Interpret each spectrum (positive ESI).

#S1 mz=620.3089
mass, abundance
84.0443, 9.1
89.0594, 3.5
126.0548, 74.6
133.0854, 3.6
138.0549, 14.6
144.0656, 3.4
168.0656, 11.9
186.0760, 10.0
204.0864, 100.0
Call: Low-mass fragments fit 168.0656 C8H10NO3+, 138.0549 C7H8NO2+, 126.0548 C6H8NO2+, 84.0443 C4H6NO+. Retention time: 641 s.

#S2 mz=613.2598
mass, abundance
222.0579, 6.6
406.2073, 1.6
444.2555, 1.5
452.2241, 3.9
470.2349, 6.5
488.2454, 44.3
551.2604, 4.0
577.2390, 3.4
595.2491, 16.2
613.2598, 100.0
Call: Tentative formulas, best first: C29H45N2O8S2+, score 0.12. Losses from the precursor: H2O to 595.2491. Retention time: 642 s.

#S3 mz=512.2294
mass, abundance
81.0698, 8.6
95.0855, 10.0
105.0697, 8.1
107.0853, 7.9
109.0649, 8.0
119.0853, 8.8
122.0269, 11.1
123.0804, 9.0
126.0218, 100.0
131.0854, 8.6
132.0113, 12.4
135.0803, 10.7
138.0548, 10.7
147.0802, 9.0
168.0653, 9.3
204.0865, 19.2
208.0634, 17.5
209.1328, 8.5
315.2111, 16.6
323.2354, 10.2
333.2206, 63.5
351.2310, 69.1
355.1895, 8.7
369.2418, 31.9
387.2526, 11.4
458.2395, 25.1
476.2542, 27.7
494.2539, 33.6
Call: Tentative formulas, best first: C25H38NO8S+, score 0.13. Losses from the precursor: HCl to 476.2542. Low-mass fragments fit 168.0653 C8H10NO3+, 138.0548 C7H8NO2+, 135.0803 C9H11O+, 131.0854 C10H11+, 123.0804 C8H11O+, 119.0853 C9H11+, 109.0649 C7H9O+, 107.0853 C8H11+, 105.0697 C8H9+, 95.0855 C7H11+, 81.0698 C6H9+. Retention time: 640 s.

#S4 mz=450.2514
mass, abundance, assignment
74.0058, 14.7, C2H4NS+
81.0698, 22.2, C6H9+
85.0648, 13.7, C5H9O+
88.0392, 46.0, C3H6NO2+
93.0699, 13.9, C7H9+
95.0853, 14.6, C7H11+
107.0854, 18.4, C8H11+
109.1011, 19.9, C8H13+
120.0114, 15.7, C3H6NO2S+
122.0268, 85.6, C3H8NO2S+
125.0959, 22.9, C8H13O+
126.0218, 13.3, C2H8NO3S+
130.0498, 75.9, C5H8NO3+
133.1010, 30.3, C10H13+
137.0961, 31.1, C9H13O+
151.1117, 13.7, C10H15O+
157.0646, 20.0, C11H9O+
159.0802, 21.0, C11H11O+
162.0217, 100.0, C5H8NO3S+
180.0323, 18.4, C5H10NO4S+
253.1583, 80.2, C18H21O+
275.2000, 51.8, C18H27O2+
293.2112, 92.4, C18H29O3+
329.2097, 23.5, 
396.2183, 15.1, C21H34NO4S+
414.2296, 32.0, C21H36NO5S+
432.2433, 49.4, 
433.1995, 15.2, 
Call: Tentative composition C21H40NO7S+. Retention time: 641 s.

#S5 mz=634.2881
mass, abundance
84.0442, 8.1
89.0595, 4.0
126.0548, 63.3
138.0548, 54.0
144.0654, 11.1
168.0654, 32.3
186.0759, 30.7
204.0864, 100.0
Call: Tentative formulas, best first: C29H48NO12S+, score 0.67. Assuming C29H48NO12S+: peaks explained: 204.0864 C8H14NO5+, 186.0759 C8H12NO4+, 168.0654 C8H10NO3+. Retention time: 642 s.

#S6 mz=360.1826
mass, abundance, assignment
67.0544, 8.3, C5H7+
76.0392, 8.1, C2H6NO2+
81.0698, 11.7, C6H9+
85.0283, 8.6, C4H5O2+
88.0392, 11.4, C3H6NO2+
93.0698, 12.2, C7H9+
95.0854, 17.4, C7H11+
107.0854, 9.1, C8H11+
109.1009, 12.4, C8H13+
119.0853, 7.7, C9H11+
120.0806, 100.0, C8H10N+
121.1008, 12.9, C9H13+
127.0867, 13.4, 
135.0804, 8.8, C9H11O+
153.0907, 10.4, C9H13O2+
163.1479, 14.4, C12H19+
166.0861, 50.6, C9H12NO2+
177.1635, 15.2, C13H21+
187.1479, 16.7, C14H19+
197.0919, 78.3, 
205.1583, 20.1, C14H21O+
221.1532, 9.8, C14H21O2+
223.1690, 79.4, C14H23O2+
251.1999, 11.5, C16H27O2+
255.1408, 10.4, C14H23O2S+
276.1061, 50.6, 
344.1326, 19.3, 
344.1852, 17.0, 
Call: C17H30NO5S+; most likely C17H29NO5S as [M+H]+. No structure assigned. This scan alone may not settle the call. Retention time: 642 s.

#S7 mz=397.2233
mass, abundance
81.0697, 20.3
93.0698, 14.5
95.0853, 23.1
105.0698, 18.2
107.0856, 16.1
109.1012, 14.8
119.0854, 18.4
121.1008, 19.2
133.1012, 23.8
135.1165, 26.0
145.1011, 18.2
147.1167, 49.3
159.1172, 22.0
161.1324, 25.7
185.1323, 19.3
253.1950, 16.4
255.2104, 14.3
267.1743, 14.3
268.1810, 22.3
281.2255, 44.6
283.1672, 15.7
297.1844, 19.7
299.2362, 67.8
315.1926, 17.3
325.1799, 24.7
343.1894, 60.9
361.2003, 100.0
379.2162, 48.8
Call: Losses from the precursor: C5H7NO3 to 268.1810. Low-mass fragments fit 161.1324 C12H17+, 159.1172 C12H15+, 147.1167 C11H15+, 145.1011 C11H13+, 135.1165 C10H15+, 133.1012 C10H13+, 121.1008 C9H13+, 119.0854 C9H11+, 109.1012 C8H13+, 107.0856 C8H11+, 105.0698 C8H9+, 95.0853 C7H11+, 93.0698 C7H9+, 81.0697 C6H9+. Retention time: 642 s.

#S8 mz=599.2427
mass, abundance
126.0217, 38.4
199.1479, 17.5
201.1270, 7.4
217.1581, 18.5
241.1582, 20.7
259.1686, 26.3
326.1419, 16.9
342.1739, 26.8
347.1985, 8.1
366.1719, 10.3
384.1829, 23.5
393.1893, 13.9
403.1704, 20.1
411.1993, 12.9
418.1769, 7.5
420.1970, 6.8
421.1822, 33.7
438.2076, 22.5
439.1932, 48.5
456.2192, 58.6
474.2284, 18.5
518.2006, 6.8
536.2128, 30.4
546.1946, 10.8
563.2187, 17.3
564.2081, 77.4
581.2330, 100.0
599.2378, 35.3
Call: Losses from the precursor: H2O to 581.2330. Retention time: 642 s.

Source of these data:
Source: Homo sapiens
Preparation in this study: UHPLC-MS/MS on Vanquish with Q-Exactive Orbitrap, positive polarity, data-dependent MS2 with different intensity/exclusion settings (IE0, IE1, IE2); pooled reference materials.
Material: meconium
Method: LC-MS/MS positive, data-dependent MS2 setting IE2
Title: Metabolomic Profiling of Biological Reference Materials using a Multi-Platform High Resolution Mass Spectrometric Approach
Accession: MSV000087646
